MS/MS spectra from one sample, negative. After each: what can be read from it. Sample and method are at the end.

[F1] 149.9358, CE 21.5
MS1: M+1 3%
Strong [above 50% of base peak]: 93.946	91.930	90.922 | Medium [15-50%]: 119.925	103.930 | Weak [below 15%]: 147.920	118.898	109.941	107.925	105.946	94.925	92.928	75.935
Likely inorganic or metal-containing ion. (p = 0.80). Retention time: 26.6 min.

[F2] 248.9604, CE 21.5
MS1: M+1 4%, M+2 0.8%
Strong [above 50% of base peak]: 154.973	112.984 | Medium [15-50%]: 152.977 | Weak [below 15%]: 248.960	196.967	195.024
Likely inorganic or metal-containing ion. (p = 0.80). Retention time: 26.6 min.

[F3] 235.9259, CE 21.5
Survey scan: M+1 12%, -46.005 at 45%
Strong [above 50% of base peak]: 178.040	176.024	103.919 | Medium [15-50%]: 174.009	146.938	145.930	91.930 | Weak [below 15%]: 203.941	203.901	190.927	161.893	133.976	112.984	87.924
Likely inorganic or metal-containing ion. (p = 0.80). Retention time: 26.6 min.

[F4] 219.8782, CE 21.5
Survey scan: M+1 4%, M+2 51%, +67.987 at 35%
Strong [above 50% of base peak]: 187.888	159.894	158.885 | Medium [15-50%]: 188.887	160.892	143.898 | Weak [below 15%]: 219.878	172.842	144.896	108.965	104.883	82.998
Likely inorganic or metal-containing ion. (p = 0.80). Retention time: 26.6 min.

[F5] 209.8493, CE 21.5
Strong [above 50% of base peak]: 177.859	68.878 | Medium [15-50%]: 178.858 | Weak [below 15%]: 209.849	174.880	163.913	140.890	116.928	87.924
Likely inorganic or metal-containing ion. This scan alone may not settle the call. (p = 0.78). Retention time: 26.6 min.

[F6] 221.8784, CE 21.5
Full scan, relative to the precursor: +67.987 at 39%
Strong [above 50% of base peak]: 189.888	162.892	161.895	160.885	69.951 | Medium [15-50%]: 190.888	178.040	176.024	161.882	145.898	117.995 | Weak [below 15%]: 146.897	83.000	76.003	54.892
Likely inorganic or metal-containing ion. (p = 0.80). Retention time: 26.6 min.

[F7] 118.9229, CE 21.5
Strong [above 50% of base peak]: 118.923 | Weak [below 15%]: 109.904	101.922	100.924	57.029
Likely inorganic or metal-containing ion. (p = 0.65) The spectrum may be mixed. Retention time: 26.6 min.

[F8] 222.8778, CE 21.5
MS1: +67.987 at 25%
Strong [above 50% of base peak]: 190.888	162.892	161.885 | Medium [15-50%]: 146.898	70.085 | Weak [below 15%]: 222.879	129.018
Likely inorganic or metal-containing ion. (p = 0.80). Retention time: 26.6 min.

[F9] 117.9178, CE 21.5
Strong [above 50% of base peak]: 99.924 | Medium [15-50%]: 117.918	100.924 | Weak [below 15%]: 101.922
Likely inorganic or metal-containing ion. This scan alone may not settle the call. (p = 0.78) The spectrum may be mixed. Retention time: 26.6 min.

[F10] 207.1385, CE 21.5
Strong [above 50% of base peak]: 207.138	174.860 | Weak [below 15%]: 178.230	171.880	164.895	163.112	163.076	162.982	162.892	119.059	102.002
Likely inorganic or metal-containing ion. (p = 0.80) The spectrum may be mixed. Retention time: 26.6 min.

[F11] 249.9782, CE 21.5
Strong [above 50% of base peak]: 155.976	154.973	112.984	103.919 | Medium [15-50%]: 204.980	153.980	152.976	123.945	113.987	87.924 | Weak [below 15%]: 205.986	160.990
Likely inorganic or metal-containing ion. (p = 0.80) The spectrum may be mixed. Retention time: 26.6 min.

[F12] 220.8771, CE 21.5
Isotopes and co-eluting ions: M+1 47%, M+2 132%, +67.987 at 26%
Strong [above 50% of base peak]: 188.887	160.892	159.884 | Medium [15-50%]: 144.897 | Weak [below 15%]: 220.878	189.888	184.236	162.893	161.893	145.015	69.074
Likely inorganic or metal-containing ion. (p = 0.80). Retention time: 26.6 min.

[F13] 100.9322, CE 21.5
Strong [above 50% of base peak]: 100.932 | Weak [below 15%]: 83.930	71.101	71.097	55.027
Likely inorganic or metal-containing ion. This scan alone may not settle the call. (p = 0.78). Retention time: 26.6 min.

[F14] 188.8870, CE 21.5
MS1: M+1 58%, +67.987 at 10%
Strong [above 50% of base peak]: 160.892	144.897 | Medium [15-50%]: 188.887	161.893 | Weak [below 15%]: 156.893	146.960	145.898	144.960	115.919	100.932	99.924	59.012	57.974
Likely inorganic or metal-containing ion. (p = 0.80). Retention time: 26.6 min.

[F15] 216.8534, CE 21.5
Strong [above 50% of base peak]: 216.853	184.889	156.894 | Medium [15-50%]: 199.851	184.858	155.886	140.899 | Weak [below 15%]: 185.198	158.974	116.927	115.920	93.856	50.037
Likely inorganic or metal-containing ion. (p = 0.80) The spectrum may be mixed. Retention time: 26.6 min.

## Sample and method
Species: Solanum lycopersicum
Acquired on: Thermo Q Exactive Plus Orbitrap
Material: roots
Strain: Moneymaker
Method: C30 reversed phase, negative mode
Extract: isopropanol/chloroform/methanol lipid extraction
Treatment: hypoxia (48 h waterlogging)
Sample: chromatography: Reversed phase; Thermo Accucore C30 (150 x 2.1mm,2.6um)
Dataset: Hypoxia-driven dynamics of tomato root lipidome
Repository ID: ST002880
